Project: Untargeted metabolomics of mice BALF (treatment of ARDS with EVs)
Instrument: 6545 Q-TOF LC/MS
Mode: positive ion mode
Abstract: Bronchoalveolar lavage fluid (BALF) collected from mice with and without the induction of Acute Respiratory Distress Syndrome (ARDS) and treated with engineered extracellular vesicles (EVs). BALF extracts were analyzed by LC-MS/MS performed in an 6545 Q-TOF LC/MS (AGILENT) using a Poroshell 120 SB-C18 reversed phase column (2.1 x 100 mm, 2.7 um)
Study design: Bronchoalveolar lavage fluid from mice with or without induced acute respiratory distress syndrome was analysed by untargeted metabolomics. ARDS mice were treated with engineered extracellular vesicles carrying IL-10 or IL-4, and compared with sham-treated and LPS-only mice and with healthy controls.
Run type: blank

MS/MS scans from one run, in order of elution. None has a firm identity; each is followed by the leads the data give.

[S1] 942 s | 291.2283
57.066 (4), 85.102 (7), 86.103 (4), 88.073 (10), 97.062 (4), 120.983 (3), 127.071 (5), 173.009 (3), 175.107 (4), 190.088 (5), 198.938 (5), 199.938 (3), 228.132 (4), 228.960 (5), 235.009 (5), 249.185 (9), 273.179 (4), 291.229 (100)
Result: Ion formula probably C17H32NaO2+. Another ion of the same compound would help confirm this.

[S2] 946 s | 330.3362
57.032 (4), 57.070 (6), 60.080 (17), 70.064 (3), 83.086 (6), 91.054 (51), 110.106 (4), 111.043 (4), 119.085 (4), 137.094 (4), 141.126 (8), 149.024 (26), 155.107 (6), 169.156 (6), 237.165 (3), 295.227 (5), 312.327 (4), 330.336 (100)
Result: Ion formula C20H44NO2+; adduct and structure open. This scan alone may not settle the call.

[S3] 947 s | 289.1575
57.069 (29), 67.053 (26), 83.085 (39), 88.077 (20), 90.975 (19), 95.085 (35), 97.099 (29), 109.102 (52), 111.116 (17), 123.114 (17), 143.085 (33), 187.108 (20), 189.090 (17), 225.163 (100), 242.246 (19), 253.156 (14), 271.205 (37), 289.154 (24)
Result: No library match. No confident formula. Fragments with one fitting formula: 143.085 C11H11+, 111.116 C8H15+, 109.102 C8H13+, 88.077 C4H10NO+, 83.085 C6H11+, 57.069 C4H9+.

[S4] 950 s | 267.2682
57.071 (11, C4H9+), 69.070 (18, C5H9+ loss of C13H26O), 71.087 (16, C5H11+ loss of C13H24O), 81.070 (22, C6H9+ loss of C12H26O), 83.085 (22, C6H11+ loss of C12H24O), 84.960 (6), 95.086 (54, C7H11+ loss of C11H24O), 97.102 (16, C7H13+ loss of C11H22O), 98.985 (100), 109.100 (23), 111.114 (9), 121.103 (6), 123.116 (7, C9H15+ loss of C9H20O), 149.092 (10), 154.979 (9), 155.043 (8), 203.183 (6), 249.219 (7)
Result: Ion formula probably C18H35O+. This scan alone may not settle the call.

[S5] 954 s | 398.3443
58.065 (5, C3H8N+), 69.071 (9, C5H9+), 71.083 (5), 83.085 (9, C6H11+), 86.095 (4, C5H12N+), 111.004 (4), 130.067 (6, C9H8N+), 132.043 (4), 200.204 (13), 207.106 (5), 284.061 (5), 363.248 (9), 366.154 (5), 367.220 (5), 380.192 (5), 380.334 (63, C27H42N+ loss of H2O), 381.238 (5), 398.345 (100, precursor)
Result: Ion formula probably C27H44NO+.

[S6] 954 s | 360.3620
60.080 (26, C3H10N+), 67.053 (6), 81.068 (4), 85.065 (6), 91.021 (9), 95.085 (9, C7H11+), 97.065 (7), 119.086 (100, C9H11+), 120.087 (6), 129.017 (9), 147.041 (4), 163.076 (8), 192.097 (5), 219.138 (6), 237.180 (5), 240.267 (24, C16H34N+ loss of C9H12), 343.114 (5), 360.363 (71, precursor)
Result: Ion formula probably C25H46N+. This scan alone may not settle the call.
Possible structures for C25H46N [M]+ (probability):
(4-ethylphenyl)methyl-dimethyl-tetradecylazanium, CCCCCCCCCCCCCC[N+](C)(C)Cc1ccc(CC)cc1 (38%)
not listed (62%)

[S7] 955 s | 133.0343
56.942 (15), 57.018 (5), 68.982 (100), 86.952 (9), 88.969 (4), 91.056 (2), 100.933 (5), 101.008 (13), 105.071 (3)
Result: Probably not a sample metabolite as such: magnesium adduct ion, MgC3H9O4+.

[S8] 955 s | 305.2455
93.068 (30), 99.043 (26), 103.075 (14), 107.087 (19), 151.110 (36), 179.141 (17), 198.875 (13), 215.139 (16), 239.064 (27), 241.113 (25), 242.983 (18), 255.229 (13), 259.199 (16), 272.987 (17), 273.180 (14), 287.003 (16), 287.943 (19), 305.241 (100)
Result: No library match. No confident formula.

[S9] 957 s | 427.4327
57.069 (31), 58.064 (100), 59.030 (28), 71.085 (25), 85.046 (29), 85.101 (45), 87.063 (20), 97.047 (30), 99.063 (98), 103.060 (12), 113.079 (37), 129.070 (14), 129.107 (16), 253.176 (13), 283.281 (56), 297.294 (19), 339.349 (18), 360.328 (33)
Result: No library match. No confident formula. Fragments with one fitting formula: 129.070 C10H9+, 85.101 C6H13+, 71.085 C5H11+, 58.064 C3H8N+, 57.069 C4H9+.

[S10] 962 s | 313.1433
57.069 (6, C4H9+), 65.039 (3), 67.053 (4), 69.071 (6, C5H9+), 81.066 (5), 91.054 (100, C7H7+), 93.070 (3), 95.085 (4), 116.072 (3), 133.100 (6, C10H13+ loss of C9H8O4), 134.942 (5), 147.117 (4, C11H15+ loss of C8H6O4), 149.022 (35), 175.110 (3), 209.120 (5), 215.144 (4), 215.979 (4), 281.136 (4)
Result: [M+H]+ of C19H20O4; a weak lead is Benzyl butyl phthalate, CCCCOC(=O)c1ccccc1C(=O)OCc1ccccc1 or something close to it. Likely class: Benzene and substituted derivatives.
Possible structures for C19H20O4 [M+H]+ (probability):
Benzyl butyl phthalate, CCCCOC(=O)c1ccccc1C(=O)OCc1ccccc1 (59%)
not listed (41%)

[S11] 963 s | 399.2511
55.054 (13, C4H7+), 57.070 (57, C4H9+ (piece *CCCC)), 58.073 (5), 83.085 (40, C6H11+), 101.041 (7), 101.096 (29, C6H13O+ (piece *CCOCCCC)), 115.022 (11), 119.015 (6), 132.086 (7), 143.012 (6), 167.141 (8), 199.074 (100, C6H16O5P+), 299.161 (5, C12H28O6P+ (piece *OP(=O)(OCCOCCCC)OCCOCCCC)), 335.190 (5), 353.033 (5), 367.222 (9, C17H36O6P+ loss of CH4O), 381.341 (22), 399.257 (14)
Result: Likely Tri(butoxyethyl)phosphate, CCCCOCCOP(=O)(OCCOCCCC)OCCOCCCC (C18H39O7P, [M+H]+). Likely class: Organic phosphoric acids and derivatives.
Possible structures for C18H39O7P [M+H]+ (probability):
Tri(butoxyethyl)phosphate, CCCCOCCOP(=O)(OCCOCCCC)OCCOCCCC (79%)
tris[2-(2-methylpropoxy)ethyl] phosphate, CC(C)COCCOP(=O)(OCCOCC(C)C)OCCOCC(C)C (4%)
not listed (17%)

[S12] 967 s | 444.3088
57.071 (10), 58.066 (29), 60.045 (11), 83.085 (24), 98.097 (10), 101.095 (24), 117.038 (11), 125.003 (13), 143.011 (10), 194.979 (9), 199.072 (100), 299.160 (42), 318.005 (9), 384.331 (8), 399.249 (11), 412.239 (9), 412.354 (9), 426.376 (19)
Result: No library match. No confident formula. Mass differences fit C2H7N to 399.249. Fragments with one fitting formula: 98.097 C6H12N+, 83.085 C6H11+, 60.045 C2H6NO+, 58.066 C3H8N+.

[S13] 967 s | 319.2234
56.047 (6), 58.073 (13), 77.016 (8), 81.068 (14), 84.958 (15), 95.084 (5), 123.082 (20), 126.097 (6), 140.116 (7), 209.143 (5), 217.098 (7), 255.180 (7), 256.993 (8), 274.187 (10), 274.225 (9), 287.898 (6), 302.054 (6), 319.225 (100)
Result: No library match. No confident formula. Fragments with one fitting formula: 123.082 C8H11O+.

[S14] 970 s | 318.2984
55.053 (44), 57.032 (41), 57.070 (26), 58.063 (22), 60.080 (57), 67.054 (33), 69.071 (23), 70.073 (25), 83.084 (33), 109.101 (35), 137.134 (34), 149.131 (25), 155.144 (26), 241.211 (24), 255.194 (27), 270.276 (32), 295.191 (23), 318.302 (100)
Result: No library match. No confident formula. Fragments with one fitting formula: 109.101 C8H13+, 69.071 C5H9+, 67.054 C5H7+, 60.080 C3H10N+, 57.070 C4H9+, 57.032 C3H5O+.

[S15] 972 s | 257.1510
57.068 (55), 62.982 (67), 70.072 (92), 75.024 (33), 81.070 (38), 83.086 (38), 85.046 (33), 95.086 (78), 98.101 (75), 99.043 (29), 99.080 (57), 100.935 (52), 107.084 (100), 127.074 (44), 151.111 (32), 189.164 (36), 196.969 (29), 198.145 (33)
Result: Ion formula probably C15H22NaO2+. This scan alone may not settle the call.

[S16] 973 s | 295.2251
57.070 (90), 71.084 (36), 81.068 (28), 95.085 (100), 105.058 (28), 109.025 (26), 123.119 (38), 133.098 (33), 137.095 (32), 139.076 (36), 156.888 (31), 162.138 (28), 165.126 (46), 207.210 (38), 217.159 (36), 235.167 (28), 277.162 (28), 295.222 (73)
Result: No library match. No confident formula. Fragments with one fitting formula: 95.085 C7H11+, 57.070 C4H9+.

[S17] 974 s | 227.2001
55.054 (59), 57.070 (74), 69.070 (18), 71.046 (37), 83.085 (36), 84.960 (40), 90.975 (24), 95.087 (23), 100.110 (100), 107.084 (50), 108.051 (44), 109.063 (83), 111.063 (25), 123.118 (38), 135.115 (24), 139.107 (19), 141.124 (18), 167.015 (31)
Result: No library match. No confident formula. Fragments with one fitting formula: 123.118 C9H15+, 83.085 C6H11+, 69.070 C5H9+, 57.070 C4H9+, 55.054 C4H7+.

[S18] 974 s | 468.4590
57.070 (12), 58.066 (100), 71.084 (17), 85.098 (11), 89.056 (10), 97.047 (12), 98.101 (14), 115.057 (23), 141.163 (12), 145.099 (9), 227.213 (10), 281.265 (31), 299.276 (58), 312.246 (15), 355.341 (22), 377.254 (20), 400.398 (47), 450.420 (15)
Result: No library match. No confident formula. Fragments with one fitting formula: 141.163 C10H21+, 58.066 C3H8N+, 57.070 C4H9+.

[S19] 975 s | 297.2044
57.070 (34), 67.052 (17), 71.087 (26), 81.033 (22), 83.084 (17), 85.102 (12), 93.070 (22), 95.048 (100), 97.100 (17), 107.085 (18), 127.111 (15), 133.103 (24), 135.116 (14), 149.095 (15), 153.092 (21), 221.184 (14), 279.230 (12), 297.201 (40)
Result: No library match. Candidate ion formulas, none certain: C15H30NaO4+ (score 0.10, explains 87%). Fragments with one fitting formula: 97.100 C7H13+, 93.070 C7H9+, 85.102 C6H13+, 71.087 C5H11+, 57.070 C4H9+.

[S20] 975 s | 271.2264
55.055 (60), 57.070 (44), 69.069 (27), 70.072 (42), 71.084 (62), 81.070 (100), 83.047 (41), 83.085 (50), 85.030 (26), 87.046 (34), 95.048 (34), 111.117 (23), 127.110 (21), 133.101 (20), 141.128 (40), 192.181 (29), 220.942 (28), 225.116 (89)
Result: Ion formula probably C16H31O3+. This scan alone may not settle the call.

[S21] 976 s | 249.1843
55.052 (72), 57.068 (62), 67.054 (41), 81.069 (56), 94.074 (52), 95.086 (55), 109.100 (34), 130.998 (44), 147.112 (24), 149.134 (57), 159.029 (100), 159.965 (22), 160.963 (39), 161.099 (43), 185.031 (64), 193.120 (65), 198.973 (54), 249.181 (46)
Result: Ion formula probably C16H25O2+. The call may need more than this one scan. Some main peaks are unassigned, so the spectrum may be mixed.

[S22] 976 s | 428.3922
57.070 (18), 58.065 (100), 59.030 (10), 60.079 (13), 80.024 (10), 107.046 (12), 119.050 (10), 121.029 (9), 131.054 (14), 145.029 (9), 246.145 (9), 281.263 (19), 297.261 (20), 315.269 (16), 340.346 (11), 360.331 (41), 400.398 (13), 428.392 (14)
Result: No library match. No confident formula. Mass differences fit CO to 400.398, C5H8 to 360.331. Fragments with one fitting formula: 58.065 C3H8N+, 57.070 C4H9+.

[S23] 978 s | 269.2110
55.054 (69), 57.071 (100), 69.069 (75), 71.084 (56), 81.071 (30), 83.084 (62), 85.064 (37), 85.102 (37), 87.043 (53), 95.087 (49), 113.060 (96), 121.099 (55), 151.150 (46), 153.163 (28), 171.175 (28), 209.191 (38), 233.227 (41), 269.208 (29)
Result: Ion formula probably C16H29O3+.

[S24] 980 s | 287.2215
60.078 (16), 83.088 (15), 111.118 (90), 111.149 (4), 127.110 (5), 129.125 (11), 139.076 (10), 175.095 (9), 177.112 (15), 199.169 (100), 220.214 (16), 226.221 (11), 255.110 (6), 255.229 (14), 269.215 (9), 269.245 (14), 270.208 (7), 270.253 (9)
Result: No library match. Candidate ion formulas, none certain: C16H31O4+ (score 0.46, explains 40%). Fragments with one fitting formula: 111.118 C8H15+.

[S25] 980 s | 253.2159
57.068 (54), 81.069 (36), 85.064 (61, C5H9O+ loss of C11H20O), 85.101 (55, C6H13+ loss of C10H16O2), 95.085 (88, C7H11+ loss of C9H18O2), 99.080 (67, C6H11O+ loss of C10H18O), 106.989 (77), 109.102 (94, C8H13+ loss of C8H16O2), 119.083 (32), 123.118 (100, C9H15+ loss of C7H14O2), 133.102 (99, C10H13+ loss of C6H16O2), 155.139 (35), 159.120 (41), 165.054 (44), 169.122 (50, C10H17O2+ loss of C6H12), 190.956 (37), 197.159 (41), 225.225 (36)
Result: Ion formula probably C16H29O2+.
